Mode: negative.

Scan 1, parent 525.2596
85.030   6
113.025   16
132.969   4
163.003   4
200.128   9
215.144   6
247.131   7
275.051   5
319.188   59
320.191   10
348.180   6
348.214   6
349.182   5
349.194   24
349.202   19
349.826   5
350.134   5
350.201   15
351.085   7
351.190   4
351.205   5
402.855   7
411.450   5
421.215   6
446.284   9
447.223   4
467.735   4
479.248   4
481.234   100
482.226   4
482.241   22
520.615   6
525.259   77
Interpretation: Tentative formulas, best first: C29H37N2O7- (89% of fragment height). Eluted at 6.5 min. Energy setting: 15.

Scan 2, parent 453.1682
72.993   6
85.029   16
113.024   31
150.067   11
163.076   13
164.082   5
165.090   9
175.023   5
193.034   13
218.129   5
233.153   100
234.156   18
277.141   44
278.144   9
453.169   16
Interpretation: Likely metal adduct ion. (p = 0.52). Eluted at 6.5 min. Energy setting: 15.

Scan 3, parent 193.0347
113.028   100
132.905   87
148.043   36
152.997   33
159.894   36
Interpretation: Ion formula C6H9O7-; adduct and structure open. This scan alone may not settle the call. Some main peaks are unassigned, so the spectrum may be mixed. Eluted at 6.7 min. Energy setting: 15.

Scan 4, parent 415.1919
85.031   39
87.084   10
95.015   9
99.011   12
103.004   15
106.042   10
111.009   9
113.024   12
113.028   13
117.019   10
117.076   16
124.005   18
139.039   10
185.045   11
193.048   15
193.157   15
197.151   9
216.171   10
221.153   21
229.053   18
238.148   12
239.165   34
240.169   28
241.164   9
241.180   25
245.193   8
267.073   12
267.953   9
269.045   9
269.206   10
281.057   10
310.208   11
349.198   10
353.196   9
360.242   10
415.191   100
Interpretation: Unknown. Eluted at 6.7 min. Energy setting: 15.

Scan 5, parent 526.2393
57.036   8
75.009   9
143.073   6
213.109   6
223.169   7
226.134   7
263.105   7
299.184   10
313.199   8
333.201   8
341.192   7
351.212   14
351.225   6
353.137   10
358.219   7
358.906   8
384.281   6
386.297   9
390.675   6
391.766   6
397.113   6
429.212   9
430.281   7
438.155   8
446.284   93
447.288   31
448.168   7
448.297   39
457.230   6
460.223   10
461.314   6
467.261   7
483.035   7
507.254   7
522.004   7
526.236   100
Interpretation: Neutral losses: SO3 to 446.284. Eluted at 6.9 min. Energy setting: 15.

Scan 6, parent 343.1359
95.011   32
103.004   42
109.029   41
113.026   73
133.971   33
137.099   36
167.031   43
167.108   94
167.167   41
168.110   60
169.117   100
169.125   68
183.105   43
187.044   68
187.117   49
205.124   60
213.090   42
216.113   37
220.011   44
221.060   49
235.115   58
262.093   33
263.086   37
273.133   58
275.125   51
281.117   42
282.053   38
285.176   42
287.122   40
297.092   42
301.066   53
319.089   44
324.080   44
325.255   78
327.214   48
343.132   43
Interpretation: Best ion formula, uncertain: C14H22F3O6-. This ion alone may not settle the call. Eluted at 6.9 min. Energy setting: 15.

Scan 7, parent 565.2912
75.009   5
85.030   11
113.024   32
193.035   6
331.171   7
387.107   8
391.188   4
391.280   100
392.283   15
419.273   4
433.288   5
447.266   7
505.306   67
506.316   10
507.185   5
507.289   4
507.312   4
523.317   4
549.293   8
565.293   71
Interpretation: Unknown. Eluted at 6.9 min. Energy setting: 15.

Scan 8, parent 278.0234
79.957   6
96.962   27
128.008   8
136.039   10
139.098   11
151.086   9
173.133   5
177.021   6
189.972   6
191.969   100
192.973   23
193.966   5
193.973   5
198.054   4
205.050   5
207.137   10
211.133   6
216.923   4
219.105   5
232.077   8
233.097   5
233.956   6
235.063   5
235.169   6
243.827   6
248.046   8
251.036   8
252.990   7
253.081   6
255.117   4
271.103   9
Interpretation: Likely inorganic or metal-containing ion. This scan alone may not settle the call. (p = 0.77). Eluted at 7.1 min. Energy setting: 15.

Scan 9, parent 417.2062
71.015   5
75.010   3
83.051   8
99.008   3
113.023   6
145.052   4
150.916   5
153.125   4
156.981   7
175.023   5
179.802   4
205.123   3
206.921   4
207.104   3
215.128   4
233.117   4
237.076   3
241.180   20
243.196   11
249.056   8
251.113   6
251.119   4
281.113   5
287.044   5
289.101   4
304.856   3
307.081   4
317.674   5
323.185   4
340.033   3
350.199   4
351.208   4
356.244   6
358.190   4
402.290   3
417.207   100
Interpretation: No annotation. Eluted at 7.1 min. Energy setting: 15.

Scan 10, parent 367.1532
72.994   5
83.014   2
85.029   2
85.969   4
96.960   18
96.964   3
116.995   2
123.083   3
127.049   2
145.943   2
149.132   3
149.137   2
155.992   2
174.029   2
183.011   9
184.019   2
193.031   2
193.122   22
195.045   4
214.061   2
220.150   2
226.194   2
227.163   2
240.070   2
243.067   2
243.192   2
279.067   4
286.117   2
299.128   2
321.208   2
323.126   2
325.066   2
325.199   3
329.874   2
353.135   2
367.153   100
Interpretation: Best ion formula, uncertain: C16H28ClO7-. This ion alone may not settle the call. Eluted at 7.1 min. Energy setting: 15.

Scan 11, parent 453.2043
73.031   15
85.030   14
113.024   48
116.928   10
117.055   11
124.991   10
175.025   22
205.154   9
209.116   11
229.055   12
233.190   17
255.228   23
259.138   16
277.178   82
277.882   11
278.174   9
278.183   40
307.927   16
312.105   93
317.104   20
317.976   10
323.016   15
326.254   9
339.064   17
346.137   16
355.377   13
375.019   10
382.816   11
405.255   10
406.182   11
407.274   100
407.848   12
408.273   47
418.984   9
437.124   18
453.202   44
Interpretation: Not annotated. Eluted at 7.5 min. Energy setting: 15.

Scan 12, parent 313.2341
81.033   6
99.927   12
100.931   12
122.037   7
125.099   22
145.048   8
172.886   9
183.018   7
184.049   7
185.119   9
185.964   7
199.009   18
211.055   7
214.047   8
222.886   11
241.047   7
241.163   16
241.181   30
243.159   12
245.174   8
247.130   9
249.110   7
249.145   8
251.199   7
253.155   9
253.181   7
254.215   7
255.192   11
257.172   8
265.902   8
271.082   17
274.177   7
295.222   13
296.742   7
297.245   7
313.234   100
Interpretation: Neutral losses: H2O to 295.222, C4H8 to 257.172. Eluted at 7.6 min. Energy setting: 15.

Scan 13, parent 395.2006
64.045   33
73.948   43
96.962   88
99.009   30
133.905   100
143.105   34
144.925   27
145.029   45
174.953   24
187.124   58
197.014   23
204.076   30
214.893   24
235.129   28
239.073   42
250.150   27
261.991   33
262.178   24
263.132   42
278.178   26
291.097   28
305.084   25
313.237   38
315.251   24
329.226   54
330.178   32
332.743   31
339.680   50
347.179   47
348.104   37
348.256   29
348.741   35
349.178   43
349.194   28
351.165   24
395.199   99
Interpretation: Neutral losses: CH2O2 to 349.194. Eluted at 7.6 min. Energy setting: 15.

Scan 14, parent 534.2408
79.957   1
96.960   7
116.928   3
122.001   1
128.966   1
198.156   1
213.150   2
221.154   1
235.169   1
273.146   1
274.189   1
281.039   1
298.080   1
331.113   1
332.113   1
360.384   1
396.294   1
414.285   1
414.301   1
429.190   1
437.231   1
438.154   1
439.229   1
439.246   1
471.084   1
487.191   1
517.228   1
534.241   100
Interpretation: Best ion formula, uncertain: C24H35F3N3O7-. This ion alone may not settle the call. Eluted at 7.7 min. Energy setting: 15.

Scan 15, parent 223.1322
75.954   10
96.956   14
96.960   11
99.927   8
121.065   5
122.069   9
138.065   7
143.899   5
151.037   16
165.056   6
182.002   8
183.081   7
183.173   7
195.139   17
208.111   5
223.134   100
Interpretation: Best ion formula, uncertain: C13H19O3-. Possibly formed in the source. Eluted at 7.8 min. Energy setting: 15.

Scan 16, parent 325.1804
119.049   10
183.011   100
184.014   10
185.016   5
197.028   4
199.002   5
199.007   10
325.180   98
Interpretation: Reads as iron adduct ion (FeC12H33N2O4-). (p = 0.54). Eluted at 8.0 min. Energy setting: 15.

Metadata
Mass spectrometer: Waters SYNAPT G2-S
